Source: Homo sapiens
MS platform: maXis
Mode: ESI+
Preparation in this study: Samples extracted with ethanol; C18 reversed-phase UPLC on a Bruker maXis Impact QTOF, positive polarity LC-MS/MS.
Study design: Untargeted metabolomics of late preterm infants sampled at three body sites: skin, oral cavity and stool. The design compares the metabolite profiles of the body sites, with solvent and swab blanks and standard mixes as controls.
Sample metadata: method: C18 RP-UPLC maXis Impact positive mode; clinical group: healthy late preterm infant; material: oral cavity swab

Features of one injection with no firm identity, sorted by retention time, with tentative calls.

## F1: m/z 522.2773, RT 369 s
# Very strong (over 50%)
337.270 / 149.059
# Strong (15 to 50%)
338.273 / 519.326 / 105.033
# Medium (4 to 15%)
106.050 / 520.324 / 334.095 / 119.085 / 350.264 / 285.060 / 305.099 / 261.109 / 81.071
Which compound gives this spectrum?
By mass alone: 106.050 C3H8NO3+, 81.071 C6H9+.

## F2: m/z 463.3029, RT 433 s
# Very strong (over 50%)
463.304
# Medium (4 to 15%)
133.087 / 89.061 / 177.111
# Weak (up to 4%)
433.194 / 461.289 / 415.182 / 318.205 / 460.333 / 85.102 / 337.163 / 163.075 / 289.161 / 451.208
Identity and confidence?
Tentative formulas, best first: C22H43N2O8+ (score 0.08, explains 63%). By mass alone: 89.061 C4H9O2+, 85.102 C6H13+. Possible markers: 89.061 (polyethylene glycol unit).

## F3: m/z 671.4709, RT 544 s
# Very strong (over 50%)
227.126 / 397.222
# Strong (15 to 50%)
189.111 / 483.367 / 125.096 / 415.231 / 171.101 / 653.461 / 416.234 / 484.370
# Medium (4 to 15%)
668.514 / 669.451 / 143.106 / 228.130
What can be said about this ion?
Main product ions: 483.367 C28H51O6+, 415.231 C21H35O8+, 397.222 C21H33O7+, 227.126 C12H19O4+, 189.111 C9H17O4+, 125.096 C8H13O+. Tentative composition C37H67O10+.
